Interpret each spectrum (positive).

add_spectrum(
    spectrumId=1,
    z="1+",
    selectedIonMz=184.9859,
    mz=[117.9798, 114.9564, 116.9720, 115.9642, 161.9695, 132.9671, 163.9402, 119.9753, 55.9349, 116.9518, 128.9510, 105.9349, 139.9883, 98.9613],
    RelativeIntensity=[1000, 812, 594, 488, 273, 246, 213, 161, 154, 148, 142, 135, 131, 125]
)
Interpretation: Reads as inorganic or metal-containing ion. (p = 0.80). Observed at 3.4 min.

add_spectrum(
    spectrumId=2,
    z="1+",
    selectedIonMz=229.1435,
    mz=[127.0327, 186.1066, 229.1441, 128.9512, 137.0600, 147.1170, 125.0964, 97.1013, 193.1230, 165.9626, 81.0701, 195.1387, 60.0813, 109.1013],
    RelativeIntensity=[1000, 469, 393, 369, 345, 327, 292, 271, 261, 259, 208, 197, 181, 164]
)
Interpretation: Likely formula C12H20O4 ([M+H]+, ion C12H21O4+). (p = 0.89). Observed at 3.5 min.
Peaks: m/z 229.1441 C12H21O4+ precursor; m/z 193.1230 C12H17O2+ (loss of 2 H2O); m/z 147.1170 C11H15+ (loss of CH6O4); m/z 125.0964 C8H13O+; m/z 109.1013 C8H13+; m/z 97.1013 C7H13+; m/z 81.0701 C6H9+

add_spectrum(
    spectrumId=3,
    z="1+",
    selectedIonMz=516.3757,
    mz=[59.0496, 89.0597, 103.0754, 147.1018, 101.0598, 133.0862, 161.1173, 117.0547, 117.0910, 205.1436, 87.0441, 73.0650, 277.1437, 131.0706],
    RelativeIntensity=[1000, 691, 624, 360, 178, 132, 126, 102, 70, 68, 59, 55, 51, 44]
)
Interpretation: Tentative composition C24H54NO10+. This scan alone may not settle the call. (p = 0.70). Observed at 3.5 min.
Peaks: m/z 277.1437 C16H21O4+; m/z 205.1436 C10H21O4+; m/z 161.1173 C8H17O3+; m/z 147.1018 C7H15O3+; m/z 133.0862 C6H13O3+; m/z 131.0706 C6H11O3+; m/z 117.0910 C6H13O2+; m/z 117.0547 C5H9O3+; m/z 103.0754 C5H11O2+; m/z 101.0598 C5H9O2+; m/z 89.0597 C4H9O2+; m/z 87.0441 C4H7O2+; m/z 73.0650 C4H9O+; m/z 59.0496 C3H7O+

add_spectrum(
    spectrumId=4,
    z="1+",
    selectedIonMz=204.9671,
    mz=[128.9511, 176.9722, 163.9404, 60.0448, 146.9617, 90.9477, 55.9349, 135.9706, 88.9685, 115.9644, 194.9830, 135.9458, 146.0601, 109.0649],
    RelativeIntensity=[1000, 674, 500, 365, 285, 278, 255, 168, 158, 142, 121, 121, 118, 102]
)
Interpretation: Reads as inorganic or metal-containing ion. (p = 0.80). Observed at 3.5 min.

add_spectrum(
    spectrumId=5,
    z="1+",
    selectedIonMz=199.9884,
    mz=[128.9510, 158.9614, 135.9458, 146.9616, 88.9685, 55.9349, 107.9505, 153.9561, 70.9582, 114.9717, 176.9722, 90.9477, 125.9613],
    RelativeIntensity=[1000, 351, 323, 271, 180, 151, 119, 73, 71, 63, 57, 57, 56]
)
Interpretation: Reads as inorganic or metal-containing ion. (p = 0.80). Observed at 3.5 min.

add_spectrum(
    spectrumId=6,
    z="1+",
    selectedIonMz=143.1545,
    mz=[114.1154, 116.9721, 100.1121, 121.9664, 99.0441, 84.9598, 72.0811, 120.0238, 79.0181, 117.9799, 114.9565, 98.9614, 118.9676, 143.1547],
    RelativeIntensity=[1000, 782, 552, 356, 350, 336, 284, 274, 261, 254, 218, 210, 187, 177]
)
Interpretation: Likely formula C8H18N2 ([M+H]+, ion C8H19N2+). Much of the strong signal is not assigned to this ion. Observed at 3.5 min.

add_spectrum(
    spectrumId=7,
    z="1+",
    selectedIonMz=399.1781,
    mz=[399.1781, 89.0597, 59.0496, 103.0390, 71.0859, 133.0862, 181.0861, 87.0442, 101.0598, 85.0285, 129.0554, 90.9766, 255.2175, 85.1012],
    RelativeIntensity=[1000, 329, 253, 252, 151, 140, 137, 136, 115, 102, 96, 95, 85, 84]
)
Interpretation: Tentative composition C21H28NaO6+. (p = 0.56). Observed at 3.5 min.
Peaks: m/z 399.1781 C21H28NaO6+ precursor; m/z 181.0861 C10H13O3+; m/z 129.0554 C6H9O3+; m/z 103.0390 C4H7O3+; m/z 101.0598 C5H9O2+; m/z 87.0442 C4H7O2+; m/z 85.1012 C6H13+; m/z 85.0285 C4H5O2+; m/z 71.0859 C5H11+; m/z 59.0496 C3H7O+

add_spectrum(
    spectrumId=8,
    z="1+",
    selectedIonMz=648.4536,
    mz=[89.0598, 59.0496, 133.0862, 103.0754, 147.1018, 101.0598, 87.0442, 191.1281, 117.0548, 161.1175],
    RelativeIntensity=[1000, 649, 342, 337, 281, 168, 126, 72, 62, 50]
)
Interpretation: Likely formula C30H62O13 ([M+NH4]+, ion C30H66NO13+). (p = 0.86). Observed at 3.6 min.
Peaks: m/z 191.1281 C9H19O4+; m/z 161.1175 C8H17O3+; m/z 147.1018 C7H15O3+; m/z 133.0862 C6H13O3+; m/z 117.0548 C5H9O3+; m/z 103.0754 C5H11O2+; m/z 101.0598 C5H9O2+; m/z 89.0598 C4H9O2+; m/z 87.0442 C4H7O2+; m/z 59.0496 C3H7O+

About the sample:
Species: Homo sapiens
Instrument: Q Exactive
Study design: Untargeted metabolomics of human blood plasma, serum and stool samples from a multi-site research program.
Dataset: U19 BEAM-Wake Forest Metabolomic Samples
Keywords: Serum, Plasma, Fecal
Accession: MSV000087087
